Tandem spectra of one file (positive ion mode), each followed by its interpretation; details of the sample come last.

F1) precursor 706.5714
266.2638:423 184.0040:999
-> Best ion formula, uncertain: C39H81NO7P+. This scan alone may not settle the call. Eluted at 55.3 min.

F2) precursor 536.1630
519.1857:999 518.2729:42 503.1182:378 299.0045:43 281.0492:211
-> Reads as siloxane background ion. This scan alone may not settle the call. Estimated probability 0.93. Eluted at 55.4 min.

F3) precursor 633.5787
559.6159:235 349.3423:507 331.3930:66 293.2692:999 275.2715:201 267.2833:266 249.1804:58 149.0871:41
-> Best ion formula, uncertain: C41H77O4+. This scan alone may not settle the call. Eluted at 55.4 min.

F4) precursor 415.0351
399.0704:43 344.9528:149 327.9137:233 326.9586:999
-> Reads as inorganic or metal-containing ion. This scan alone may not settle the call. Estimated probability 0.78. Eluted at 55.5 min.

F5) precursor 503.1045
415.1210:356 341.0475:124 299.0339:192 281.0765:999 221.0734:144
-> Reads as siloxane background ion. This scan alone may not settle the call. Estimated probability 0.93. Eluted at 55.5 min.

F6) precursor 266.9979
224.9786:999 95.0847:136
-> Reads as inorganic or metal-containing ion. This scan alone may not settle the call. Estimated probability 0.78. Eluted at 55.6 min.

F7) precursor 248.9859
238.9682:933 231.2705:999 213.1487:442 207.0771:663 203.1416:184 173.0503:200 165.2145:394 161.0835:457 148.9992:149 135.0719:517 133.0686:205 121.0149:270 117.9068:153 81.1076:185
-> Reads as inorganic or metal-containing ion. This scan alone may not settle the call. Estimated probability 0.65. Eluted at 55.6 min.

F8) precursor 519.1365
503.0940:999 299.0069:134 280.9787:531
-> Reads as siloxane background ion. This scan alone may not settle the call. Estimated probability 0.93. Eluted at 55.6 min.

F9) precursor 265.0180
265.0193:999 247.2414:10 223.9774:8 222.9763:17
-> Reads as inorganic or metal-containing ion. This scan alone may not settle the call. Estimated probability 0.75. Eluted at 55.6 min.

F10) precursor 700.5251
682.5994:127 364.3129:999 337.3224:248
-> Best ion formula, uncertain: C39H75NO7P+. Likely class: Glycerophospholipids. This scan alone may not settle the call. Estimated probability 0.90. Eluted at 55.6 min.

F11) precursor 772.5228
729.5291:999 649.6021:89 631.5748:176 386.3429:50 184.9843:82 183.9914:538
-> Best ion formula, uncertain: C43H76NNaO7P+. This scan alone may not settle the call. Some main peaks are unassigned, so the spectrum may be mixed. Eluted at 55.8 min.

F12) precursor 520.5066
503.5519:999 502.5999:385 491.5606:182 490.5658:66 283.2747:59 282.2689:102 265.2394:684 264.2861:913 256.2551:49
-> Composition C34H66NO2+; not identified further. This scan alone may not settle the call. Some main peaks are unassigned, so the spectrum may be mixed. Eluted at 55.9 min.

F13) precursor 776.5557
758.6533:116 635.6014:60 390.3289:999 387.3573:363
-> Tentatively the lipid PE O-40:7 (C45H78NO7P, [M+H]+). This scan alone may not settle the call. Estimated probability 0.64. Eluted at 56.0 min.

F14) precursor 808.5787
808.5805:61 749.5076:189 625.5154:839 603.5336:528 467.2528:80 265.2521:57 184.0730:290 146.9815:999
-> Tentatively the lipid PC 36:2 (C44H84NO8P, [M+Na]+). This scan alone may not settle the call. Estimated probability 0.60. Eluted at 56.0 min.
Peak assignments: 146.9815: C2H5NaO4P+; 265.2521: C18H33O+; 467.2528: C23H41NaO6P+; 749.5076: C41H75NaO8P+ (C3H9N lost); 808.5805: C44H84NNaO8P+ precursor

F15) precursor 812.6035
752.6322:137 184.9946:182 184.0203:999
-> Best ion formula, uncertain: C46H85NO8P+. What was isolated is the M+2 isotope of that ion. Eluted at 56.3 min.

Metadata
Organism: Homo sapiens
MS platform: LTQ Orbitrap Velos
Preparation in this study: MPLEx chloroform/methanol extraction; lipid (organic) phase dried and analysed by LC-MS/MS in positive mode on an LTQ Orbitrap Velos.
Time: 12 hours
Method: lipidomics, positive mode
Material: Calu-3 2B4 cells
Treatment: MERS-CoV delta16 mutant infection
Data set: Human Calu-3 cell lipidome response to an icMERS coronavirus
